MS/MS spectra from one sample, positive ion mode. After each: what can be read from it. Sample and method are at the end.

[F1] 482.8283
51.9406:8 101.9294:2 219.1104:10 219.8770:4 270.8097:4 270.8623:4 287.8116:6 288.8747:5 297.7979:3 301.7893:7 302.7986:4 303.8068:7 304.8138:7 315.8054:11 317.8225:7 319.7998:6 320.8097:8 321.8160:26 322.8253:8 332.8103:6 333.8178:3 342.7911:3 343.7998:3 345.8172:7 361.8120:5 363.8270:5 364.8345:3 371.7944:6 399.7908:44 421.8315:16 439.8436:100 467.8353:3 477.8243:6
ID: Likely inorganic or metal-containing ion. Estimated probability 0.80. Observed at 145 s.

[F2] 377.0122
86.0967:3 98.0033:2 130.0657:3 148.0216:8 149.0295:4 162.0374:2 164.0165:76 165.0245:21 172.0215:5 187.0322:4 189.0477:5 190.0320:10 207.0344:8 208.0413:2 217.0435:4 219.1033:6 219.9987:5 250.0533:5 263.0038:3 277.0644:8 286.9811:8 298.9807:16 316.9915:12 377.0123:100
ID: Losses from the precursor: C2H4O2 to 316.9915. Formula candidates: C14H15Cl2N2O4S+ (score 0.12, explains 86%). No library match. Observed at 146 s.

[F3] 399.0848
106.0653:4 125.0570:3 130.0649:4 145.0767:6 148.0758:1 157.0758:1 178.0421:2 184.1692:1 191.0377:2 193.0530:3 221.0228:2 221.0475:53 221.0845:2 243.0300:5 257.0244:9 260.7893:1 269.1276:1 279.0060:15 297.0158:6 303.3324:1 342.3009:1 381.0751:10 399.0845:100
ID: C16H22Cl2N2NaO4+; most likely C16H22Cl2N2O4 as [M+Na]+. No structure assigned. Estimated probability 0.71. Observed at 148 s.
Peaks:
  106.0653 C7H8N+
  130.0649 C9H8N+
  145.0767 C9H9N2+
  178.0421 C10H9ClN+
  193.0530 C10H10ClN2+
  243.0300 C7H13Cl2N2O3+
  257.0244 C11H11Cl2N2O+
  279.0060 C11H10Cl2N2NaO+
  381.0751 C16H20Cl2N2NaO3+ (loss of H2O)
  399.0845 C16H22Cl2N2NaO4+ (precursor)

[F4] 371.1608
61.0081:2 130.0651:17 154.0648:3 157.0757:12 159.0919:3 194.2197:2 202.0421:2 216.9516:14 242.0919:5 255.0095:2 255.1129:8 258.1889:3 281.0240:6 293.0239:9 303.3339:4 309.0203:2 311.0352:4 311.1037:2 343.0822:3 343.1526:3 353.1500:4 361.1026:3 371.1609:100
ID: Small ions: 159.0919 C10H11N2+, 130.0651 C9H8N+. Possible markers: 159.0919 (tryptophan immonium), 130.0651 (indole methylene). No formula scored well. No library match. Observed at 148 s.

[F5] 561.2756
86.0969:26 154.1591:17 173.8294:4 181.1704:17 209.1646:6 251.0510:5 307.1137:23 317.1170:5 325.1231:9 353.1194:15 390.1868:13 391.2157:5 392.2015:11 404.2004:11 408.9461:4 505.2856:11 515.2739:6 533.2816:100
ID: Losses from the precursor: CO to 533.2816. Small ions: 154.1591 C10H20N+, 86.0969 C5H12N+. Possible markers: 86.0969 (leucine or isoleucine immonium). No formula scored well. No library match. Observed at 149 s.

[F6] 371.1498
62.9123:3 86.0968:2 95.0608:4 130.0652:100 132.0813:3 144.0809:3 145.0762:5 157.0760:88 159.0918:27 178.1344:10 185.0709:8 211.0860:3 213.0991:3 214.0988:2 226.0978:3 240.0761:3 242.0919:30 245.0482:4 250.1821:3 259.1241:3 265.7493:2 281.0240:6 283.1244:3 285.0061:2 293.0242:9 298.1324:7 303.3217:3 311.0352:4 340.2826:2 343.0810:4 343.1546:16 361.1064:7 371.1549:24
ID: C22H19N4O2+; most likely C22H18N4O2 as [M+H]+. No structure assigned. Estimated probability 0.86. Observed at 150 s.
Peaks:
  95.0608 C5H7N2+
  130.0652 C9H8N+
  145.0762 C9H9N2+
  157.0760 C10H9N2+
  159.0918 C10H11N2+
  185.0709 C11H9N2O+
  371.1549 C22H19N4O2+ (precursor)

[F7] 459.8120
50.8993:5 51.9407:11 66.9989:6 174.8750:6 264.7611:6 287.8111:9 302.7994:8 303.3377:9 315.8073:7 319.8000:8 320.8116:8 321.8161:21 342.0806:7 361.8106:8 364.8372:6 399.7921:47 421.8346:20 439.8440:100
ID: Likely inorganic or metal-containing ion. Estimated probability 0.80. Observed at 154 s.

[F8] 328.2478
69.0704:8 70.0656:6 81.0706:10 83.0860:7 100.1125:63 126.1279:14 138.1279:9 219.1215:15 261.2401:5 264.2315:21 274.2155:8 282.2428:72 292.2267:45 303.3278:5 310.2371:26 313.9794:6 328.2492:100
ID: C18H34NO4+; most likely C18H33NO4 as [M+H]+. No structure assigned. Estimated probability 0.73. Observed at 157 s.
Peaks:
  69.0704 C5H9+
  70.0656 C4H8N+
  81.0706 C6H9+
  83.0860 C6H11+
  100.1125 C6H14N+
  126.1279 C8H16N+
  138.1279 C9H16N+
  282.2428 C17H32NO2+ (loss of CH2O2)
  328.2492 C18H34NO4+ (precursor)

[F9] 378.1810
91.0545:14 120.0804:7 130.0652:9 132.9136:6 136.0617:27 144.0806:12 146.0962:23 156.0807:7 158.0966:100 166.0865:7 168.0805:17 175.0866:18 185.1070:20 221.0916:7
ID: C22H24N3O3+; most likely C22H23N3O3 as [M+H]+. No structure assigned. Estimated probability 0.85. Observed at 158 s.
Peaks:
  91.0545 C7H7+
  120.0804 C8H10N+
  130.0652 C9H8N+
  144.0806 C10H10N+
  146.0962 C10H12N+
  156.0807 C11H10N+
  158.0966 C11H12N+
  166.0865 C9H12NO2+
  168.0805 C12H10N+
  175.0866 C10H11N2O+
  185.1070 C12H13N2+
Candidates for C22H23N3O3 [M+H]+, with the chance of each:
  CC1NC(C(=O)NC(Cc2ccccc2)C(=O)O)Cc2c1[nH]c1ccccc21 (in silico) (0.12)
  something else (0.88)

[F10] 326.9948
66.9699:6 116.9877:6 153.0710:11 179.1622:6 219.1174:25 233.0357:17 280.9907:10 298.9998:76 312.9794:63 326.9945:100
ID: Best ion formula, uncertain: C15H10ClNaO3P+. A better scan would help confirm this. Estimated probability 0.79. Observed at 159 s.
Peaks:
  153.0710 C12H9+
  312.9794 C14H8ClNaO3P+ (loss of CH2)
  326.9945 C15H10ClNaO3P+ (precursor)

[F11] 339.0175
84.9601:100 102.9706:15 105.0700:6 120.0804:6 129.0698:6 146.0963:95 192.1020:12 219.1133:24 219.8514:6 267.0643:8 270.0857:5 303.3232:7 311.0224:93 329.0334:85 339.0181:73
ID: Losses from the precursor: CO to 311.0224. Small ions: 129.0698 C10H9+, 105.0700 C8H9+. No formula scored well. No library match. Observed at 160 s.

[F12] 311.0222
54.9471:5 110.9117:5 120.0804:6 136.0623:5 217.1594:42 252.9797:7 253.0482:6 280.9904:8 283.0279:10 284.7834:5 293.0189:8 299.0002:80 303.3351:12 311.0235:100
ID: Losses from the precursor: CO to 283.0279. No formula scored well. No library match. Observed at 161 s.

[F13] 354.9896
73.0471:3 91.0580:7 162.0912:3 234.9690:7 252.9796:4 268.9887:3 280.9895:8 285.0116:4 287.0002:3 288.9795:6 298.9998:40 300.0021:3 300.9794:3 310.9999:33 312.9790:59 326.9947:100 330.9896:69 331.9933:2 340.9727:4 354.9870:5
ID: Losses from the precursor: CO to 326.9947, C2H2O to 312.9790, CO2 to 310.9999. Formula candidates: C11H8N4O6PS+ (score 0.08, explains 76%). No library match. Observed at 161 s.

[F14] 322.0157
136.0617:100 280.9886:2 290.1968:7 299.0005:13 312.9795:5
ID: No formula scored well. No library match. Observed at 161 s.

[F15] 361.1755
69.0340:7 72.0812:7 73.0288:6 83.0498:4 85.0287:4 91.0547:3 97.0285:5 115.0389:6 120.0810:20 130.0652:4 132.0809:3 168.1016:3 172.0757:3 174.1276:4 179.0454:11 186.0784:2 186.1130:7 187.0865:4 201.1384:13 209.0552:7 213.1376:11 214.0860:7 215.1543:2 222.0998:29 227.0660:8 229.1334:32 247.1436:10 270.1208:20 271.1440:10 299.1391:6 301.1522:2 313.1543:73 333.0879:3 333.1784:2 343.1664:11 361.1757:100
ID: Best ion formula, uncertain: C19H25N2O5+. Estimated probability 0.75. Observed at 164 s.
Peaks:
  69.0340 C4H5O+
  72.0812 C4H10N+
  73.0288 C3H5O2+
  83.0498 C5H7O+
  85.0287 C4H5O2+
  97.0285 C5H5O2+
  115.0389 C5H7O3+
  120.0810 C8H10N+
  130.0652 C9H8N+
  132.0809 C9H10N+
  172.0757 C11H10NO+
  174.1276 C12H16N+
  179.0454 C8H7N2O3+
  186.1130 C9H16NO3+
  187.0865 C11H11N2O+
  201.1384 C13H17N2+
  214.0860 C13H12NO2+
  222.0998 C11H14N2O3+•
  227.0660 C9H11N2O5+
  229.1334 C14H17N2O+
  270.1208 C12H18N2O5+•
  271.1440 C16H19N2O2+ (loss of C3H6O3)
  299.1391 C17H19N2O3+ (loss of C2H6O2)
  343.1664 C19H23N2O4+ (loss of H2O)
  361.1757 C19H25N2O5+ (precursor)

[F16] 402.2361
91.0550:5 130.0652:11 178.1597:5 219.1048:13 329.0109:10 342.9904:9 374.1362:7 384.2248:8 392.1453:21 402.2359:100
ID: Best ion formula, uncertain: C20H33N3NaO4+. This ion alone may not settle the call. Observed at 165 s.

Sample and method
Organism: Staphylococcus
MS platform: Q Exactive HF
Preparation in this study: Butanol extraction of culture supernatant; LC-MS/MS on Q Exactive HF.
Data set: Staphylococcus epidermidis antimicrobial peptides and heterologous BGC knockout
Tags: Antimicrobial Peptides, Non-targeted Metabolomics
Repository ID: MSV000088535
